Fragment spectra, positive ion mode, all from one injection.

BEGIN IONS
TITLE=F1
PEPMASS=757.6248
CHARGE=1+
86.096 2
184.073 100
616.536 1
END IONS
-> C43H86N2O6P+; most likely C43H85N2O6P as [M+H]+. No structure assigned. Confidence 0.89.
Peaks:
- 184.073 C5H15NO4P+

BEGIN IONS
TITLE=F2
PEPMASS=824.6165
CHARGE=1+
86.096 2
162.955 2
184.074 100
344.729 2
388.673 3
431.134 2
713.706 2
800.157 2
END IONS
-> Ion formula probably C47H87NO8P+. Confidence 0.85.
Peaks:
- 184.074 C5H15NO4P+

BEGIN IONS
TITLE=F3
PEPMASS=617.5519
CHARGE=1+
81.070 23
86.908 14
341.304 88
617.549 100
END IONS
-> Ion formula probably C40H73O4+. Confidence 0.88.
Peaks:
- 81.070 C6H9+
- 341.304 C21H41O3+
- 617.549 C40H73O4+ precursor

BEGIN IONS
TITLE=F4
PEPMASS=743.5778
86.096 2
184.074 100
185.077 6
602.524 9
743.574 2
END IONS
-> Likely the lipid PC O-34:3 (C42H80NO7P, [M+H]+). What was isolated is the M+1 isotope of that ion. Confidence 0.81.

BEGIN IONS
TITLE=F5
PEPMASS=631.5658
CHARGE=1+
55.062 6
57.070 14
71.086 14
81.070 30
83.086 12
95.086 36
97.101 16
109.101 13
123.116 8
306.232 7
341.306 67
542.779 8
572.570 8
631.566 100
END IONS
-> Candidate ion formulas, none certain: C41H75O4+ (79% of fragment height). The first would be C41H74O4 as [M+H]+. Under C41H75O4+: fragments: 341.306 C21H41O3+, 123.116 C9H15+, 109.101 C8H13+, 97.101 C7H13+, 95.086 C7H11+, 83.086 C6H11+, 81.070 C6H9+, 71.086 C5H11+, 57.070 C4H9+.

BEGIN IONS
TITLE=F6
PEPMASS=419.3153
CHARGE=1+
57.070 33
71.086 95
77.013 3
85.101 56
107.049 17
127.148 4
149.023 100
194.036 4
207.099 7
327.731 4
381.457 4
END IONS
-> Candidate ion formulas, none certain: C26H43O4+ (83% of fragment height). Under C26H43O4+: fragment formulas: 149.023 C8H5O3+, 107.049 C7H7O+, 85.101 C6H13+, 71.086 C5H11+, 57.070 C4H9+. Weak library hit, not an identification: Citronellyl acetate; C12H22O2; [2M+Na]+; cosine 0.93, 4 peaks.

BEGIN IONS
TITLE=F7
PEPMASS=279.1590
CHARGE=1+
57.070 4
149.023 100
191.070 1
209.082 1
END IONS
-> Tentatively Dibutyl phthalate, CCCCOC(=O)c1ccccc1C(=O)OCCCC or a related isomer (C16H22O4, [M+H]+). Confidence 0.52.
Peaks:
- 57.070 C4H9+
- 149.023 C8H5O3+ loss of C8H18O
Possible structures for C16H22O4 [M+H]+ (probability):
- Dibutyl phthalate, CCCCOC(=O)c1ccccc1C(=O)OCCCC (41%)
- Diisobutyl phthalate, CC(C)COC(=O)c1ccccc1C(=O)OCC(C)C (14%)
- MEHP, CCCCC(CC)COC(=O)c1ccccc1C(=O)O (5%)
- Octyl hydrogen phthalate, CCCCCCCCOC(=O)c1ccccc1C(=O)O (4%)
- none of these (36%)

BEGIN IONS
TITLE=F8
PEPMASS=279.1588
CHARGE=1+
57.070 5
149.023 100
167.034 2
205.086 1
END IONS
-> [M+H]+ of C16H22O4; best candidate, uncertain: MEHP, CCCCC(CC)COC(=O)c1ccccc1C(=O)O. Class: Benzene and substituted derivatives. Confidence 0.66.
Peaks:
- 57.070 C4H9+
- 149.023 C8H5O3+ loss of C8H18O
Possible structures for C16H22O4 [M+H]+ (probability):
- MEHP, CCCCC(CC)COC(=O)c1ccccc1C(=O)O (66%)
- Octyl hydrogen phthalate, CCCCCCCCOC(=O)c1ccccc1C(=O)O (4%)
- none of these (30%)

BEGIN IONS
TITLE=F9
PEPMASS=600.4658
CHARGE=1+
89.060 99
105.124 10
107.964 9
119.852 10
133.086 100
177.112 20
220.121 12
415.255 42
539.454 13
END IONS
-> Likely Polidocanol, CCCCCCCCCCCCOCCOCCOCCOCCOCCOCCOCCOCCOCCO or a close isomer (C30H62O10, [M+NH4]+). Class: Organooxygen compounds. Confidence 0.83.
Peaks:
- 89.060 C4H9O2+
- 133.086 C6H13O3+
- 177.112 C8H17O4+
- 415.255 C18H39O10+ loss of C12H27N
Possible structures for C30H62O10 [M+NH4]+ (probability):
- Polidocanol, CCCCCCCCCCCCOCCOCCOCCOCCOCCOCCOCCOCCOCCO (83%)
- none of these (17%)

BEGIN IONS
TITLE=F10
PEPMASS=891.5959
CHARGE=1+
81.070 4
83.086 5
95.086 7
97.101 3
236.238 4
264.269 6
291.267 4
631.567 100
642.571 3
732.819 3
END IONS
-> A weak lead: PI 38:2, C47H87O13P, [M+H]+. Confidence 0.61.
Peaks:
- 81.070 C6H9+
- 83.086 C6H11+
- 95.086 C7H11+
- 631.567 C41H75O4+

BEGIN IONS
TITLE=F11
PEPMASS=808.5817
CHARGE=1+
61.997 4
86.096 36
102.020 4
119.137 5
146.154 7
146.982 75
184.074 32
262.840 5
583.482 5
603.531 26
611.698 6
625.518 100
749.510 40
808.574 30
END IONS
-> C44H84NNaO8P+; most likely C44H84NO8P as [M+Na]+. No structure assigned. Class: Glycerophospholipids. Confidence 0.71.
Peaks:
- 86.096 C5H12N+
- 146.154 C8H20NO+
- 146.982 C2H5NaO4P+
- 583.482 C33H69NaO4P+
- 603.531 C37H72NaO4+
- 749.510 C41H75NaO8P+ loss of C3H9N
- 808.574 C44H84NNaO8P+ precursor

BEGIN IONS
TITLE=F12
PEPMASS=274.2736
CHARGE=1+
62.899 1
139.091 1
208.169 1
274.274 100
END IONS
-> Ion formula probably C16H36NO2+.

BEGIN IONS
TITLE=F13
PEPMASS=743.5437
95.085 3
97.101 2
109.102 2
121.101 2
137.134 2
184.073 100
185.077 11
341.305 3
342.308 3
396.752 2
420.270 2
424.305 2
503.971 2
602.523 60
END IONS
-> Ion formula C41H77NO8P+; adduct and structure open. What was isolated is the M+1 isotope of that ion. Confidence 0.90.

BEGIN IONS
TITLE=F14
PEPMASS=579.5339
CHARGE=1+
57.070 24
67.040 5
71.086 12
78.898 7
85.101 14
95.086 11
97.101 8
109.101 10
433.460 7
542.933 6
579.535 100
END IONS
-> Candidate ion formulas, none certain: C37H71O4+ (68% of fragment height). Under C37H71O4+: main product ions: 109.101 C8H13+, 97.101 C7H13+, 95.086 C7H11+, 85.101 C6H13+, 71.086 C5H11+, 57.070 C4H9+.

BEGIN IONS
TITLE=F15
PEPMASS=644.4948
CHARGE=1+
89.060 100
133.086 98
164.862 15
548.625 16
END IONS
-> C32H70NO11+; most likely C32H66O11 as [M+NH4]+. No structure assigned. Confidence 0.71.
Peaks:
- 89.060 C4H9O2+
- 133.086 C6H13O3+
Possible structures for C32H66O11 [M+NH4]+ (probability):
- CCCCCCCCCCCCOCCOCCOCCOCCOCCOCCOCCOCCOCCOCCO (22%)
- none of these (78%)

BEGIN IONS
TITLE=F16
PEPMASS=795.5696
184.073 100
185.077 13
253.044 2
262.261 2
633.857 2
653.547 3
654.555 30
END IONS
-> Ion formula C45H81NO8P+; adduct and structure open. What was isolated is the M+1 isotope of that ion. Confidence 0.94.

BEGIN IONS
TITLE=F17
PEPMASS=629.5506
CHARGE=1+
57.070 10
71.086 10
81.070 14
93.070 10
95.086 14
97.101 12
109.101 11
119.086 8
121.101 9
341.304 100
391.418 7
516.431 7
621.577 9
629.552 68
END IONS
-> Ion formula probably C41H73O4+.
Peaks:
- 57.070 C4H9+
- 71.086 C5H11+
- 81.070 C6H9+
- 93.070 C7H9+
- 95.086 C7H11+
- 97.101 C7H13+
- 109.101 C8H13+
- 119.086 C9H11+
- 121.101 C9H13+
- 341.304 C21H41O3+
- 629.552 C41H73O4+ precursor

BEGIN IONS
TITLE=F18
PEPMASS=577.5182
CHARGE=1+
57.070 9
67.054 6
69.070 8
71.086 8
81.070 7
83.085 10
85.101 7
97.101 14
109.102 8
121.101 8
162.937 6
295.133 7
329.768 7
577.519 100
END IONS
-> Ion formula probably C37H69O4+.
Peaks:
- 57.070 C4H9+
- 67.054 C5H7+
- 69.070 C5H9+
- 71.086 C5H11+
- 81.070 C6H9+
- 83.085 C6H11+
- 85.101 C6H13+
- 97.101 C7H13+
- 109.102 C8H13+
- 121.101 C9H13+
- 577.519 C37H69O4+ precursor

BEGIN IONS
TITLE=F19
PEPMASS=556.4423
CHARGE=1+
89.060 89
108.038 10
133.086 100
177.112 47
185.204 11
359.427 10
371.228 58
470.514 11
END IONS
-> Likely Octaethylene glycol monododecyl ether, CCCCCCCCCCCCOCCOCCOCCOCCOCCOCCOCCOCCO or a close isomer (C28H58O9, [M+NH4]+). Confidence 0.75.
Peaks:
- 89.060 C4H9O2+
- 133.086 C6H13O3+
- 177.112 C8H17O4+
- 371.228 C16H35O9+ loss of C12H27N
Possible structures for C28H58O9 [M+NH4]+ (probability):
- Octaethylene glycol monododecyl ether, CCCCCCCCCCCCOCCOCCOCCOCCOCCOCCOCCOCCO (75%)
- none of these (25%)

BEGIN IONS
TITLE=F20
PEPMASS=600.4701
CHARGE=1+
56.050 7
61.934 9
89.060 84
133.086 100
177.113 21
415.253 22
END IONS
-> Likely Polidocanol, CCCCCCCCCCCCOCCOCCOCCOCCOCCOCCOCCOCCOCCO or a close isomer (C30H62O10, [M+NH4]+). Confidence 0.72.
Peaks:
- 89.060 C4H9O2+
- 133.086 C6H13O3+
- 177.113 C8H17O4+
- 415.253 C18H39O10+ loss of C12H27N
Possible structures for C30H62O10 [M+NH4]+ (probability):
- Polidocanol, CCCCCCCCCCCCOCCOCCOCCOCCOCCOCCOCCOCCOCCO (72%)
- none of these (28%)

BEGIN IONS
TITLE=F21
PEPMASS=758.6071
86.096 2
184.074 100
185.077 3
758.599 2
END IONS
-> C43H85NO7P+; most likely C43H84NO7P as [M+H]+. No structure assigned. Class: Glycerophospholipids. Confidence 0.87.
Peaks:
- 184.074 C5H15NO4P+
- 758.599 C43H85NO7P+ precursor

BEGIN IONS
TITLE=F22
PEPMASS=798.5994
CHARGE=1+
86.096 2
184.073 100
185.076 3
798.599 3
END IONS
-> Ion formula probably C45H85NO8P+.
Peaks:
- 184.073 C5H15NO4P+
- 798.599 C45H85NO8P+ precursor

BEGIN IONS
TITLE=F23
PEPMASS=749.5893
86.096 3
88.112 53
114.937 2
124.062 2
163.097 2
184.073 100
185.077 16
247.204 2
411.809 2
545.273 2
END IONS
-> [M+H]+ of PC 33:0, C41H82NO8P. What was isolated is the M+1 isotope of that ion. Confidence 0.93.

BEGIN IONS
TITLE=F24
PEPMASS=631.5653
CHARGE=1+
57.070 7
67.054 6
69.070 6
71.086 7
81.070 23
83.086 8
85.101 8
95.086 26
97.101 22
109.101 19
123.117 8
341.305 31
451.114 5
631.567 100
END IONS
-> C41H75O4+; most likely C41H76O5 as [M+H-H2O]+. No structure assigned. A better scan would help confirm this. Confidence 0.87.
Peaks:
- 57.070 C4H9+
- 67.054 C5H7+
- 69.070 C5H9+
- 71.086 C5H11+
- 81.070 C6H9+
- 83.086 C6H11+
- 85.101 C6H13+
- 95.086 C7H11+
- 97.101 C7H13+
- 109.101 C8H13+
- 123.117 C9H15+
- 341.305 C21H41O3+
- 631.567 C41H75O4+ precursor

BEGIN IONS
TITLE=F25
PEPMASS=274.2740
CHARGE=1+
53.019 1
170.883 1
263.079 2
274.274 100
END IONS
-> Ion formula probably C16H36NO2+.

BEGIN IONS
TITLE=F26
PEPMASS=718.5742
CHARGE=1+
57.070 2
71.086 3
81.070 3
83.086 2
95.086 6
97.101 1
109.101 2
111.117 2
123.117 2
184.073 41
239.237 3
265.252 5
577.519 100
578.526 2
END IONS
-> C40H81NO7P+; most likely C40H80NO7P as [M+H]+. No structure assigned. A better scan would help confirm this. Confidence 0.86.
Peaks:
- 95.086 C7H11+
- 184.073 C5H15NO4P+
- 265.252 C18H33O+
- 577.519 C37H69O4+ loss of C3H12NO3P

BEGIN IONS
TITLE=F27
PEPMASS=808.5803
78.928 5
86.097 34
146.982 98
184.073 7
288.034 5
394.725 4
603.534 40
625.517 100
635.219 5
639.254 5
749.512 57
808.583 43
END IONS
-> C44H84NNaO8P+; most likely C44H84NO8P as [M+Na]+. No structure assigned. Class: Glycerophospholipids. Confidence 0.71.
Peaks:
- 86.097 C5H12N+
- 146.982 C2H5NaO4P+
- 749.512 C41H75NaO8P+ loss of C3H9N
- 808.583 C44H84NNaO8P+ precursor

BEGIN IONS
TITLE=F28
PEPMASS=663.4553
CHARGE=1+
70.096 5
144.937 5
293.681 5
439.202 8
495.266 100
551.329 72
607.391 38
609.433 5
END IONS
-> Likely Tris(2,4-di-tert-butylphenyl)phosphate, CC(C)(C)c1ccc(OP(=O)(Oc2ccc(C(C)(C)C)cc2C(C)(C)C)Oc2ccc(C(C)(C)C)cc2C(C)(C)C)c(C(C)(C)C)c1 (C42H63O4P, [M+H]+). Class: Organic phosphoric acids and derivatives. Confidence 0.80.
Peaks:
- 439.202 C26H32O4P+
- 495.266 C30H40O4P+ loss of C12H24
- 551.329 C34H48O4P+ loss of C8H16
- 607.391 C38H56O4P+ loss of C4H8
Possible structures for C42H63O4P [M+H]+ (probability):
- Tris(2,4-di-tert-butylphenyl)phosphate, CC(C)(C)c1ccc(OP(=O)(Oc2ccc(C(C)(C)C)cc2C(C)(C)C)Oc2ccc(C(C)(C)C)cc2C(C)(C)C)c(C(C)(C)C)c1 (80%)
- tris(3,5-ditert-butylphenyl) phosphate, CC(C)(C)c1cc(OP(=O)(Oc2cc(C(C)(C)C)cc(C(C)(C)C)c2)Oc2cc(C(C)(C)C)cc(C(C)(C)C)c2)cc(C(C)(C)C)c1 (4%)
- none of these (16%)

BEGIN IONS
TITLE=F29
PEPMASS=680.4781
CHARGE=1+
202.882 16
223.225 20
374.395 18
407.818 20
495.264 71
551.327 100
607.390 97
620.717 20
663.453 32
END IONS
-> [M+NH4]+ of C42H63O4P; best candidate, uncertain: Tris(2,4-di-tert-butylphenyl)phosphate, CC(C)(C)c1ccc(OP(=O)(Oc2ccc(C(C)(C)C)cc2C(C)(C)C)Oc2ccc(C(C)(C)C)cc2C(C)(C)C)c(C(C)(C)C)c1. Confidence 0.60.
Peaks:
- 495.264 C30H40O4P+ loss of C12H27N
- 551.327 C34H48O4P+ loss of C8H19N
- 607.390 C38H56O4P+ loss of C4H11N
- 663.453 C42H64O4P+ loss of NH3
Possible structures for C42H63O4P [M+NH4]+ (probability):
- Tris(2,4-di-tert-butylphenyl)phosphate, CC(C)(C)c1ccc(OP(=O)(Oc2ccc(C(C)(C)C)cc2C(C)(C)C)Oc2ccc(C(C)(C)C)cc2C(C)(C)C)c(C(C)(C)C)c1 (60%)
- none of these (40%)

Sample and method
Species: Homo sapiens
Mass spectrometer: Thermo Q Exactive Orbitrap
Sample: extract: butanol-methanol (1:1); method: positive polarity, reversed-phase C18; material: LNCaP AI cells; strain: LNCaP AI; chromatography: Reversed phase; Acquity CSH C18 (100 x 2.1mm, 1.7um)
Dataset: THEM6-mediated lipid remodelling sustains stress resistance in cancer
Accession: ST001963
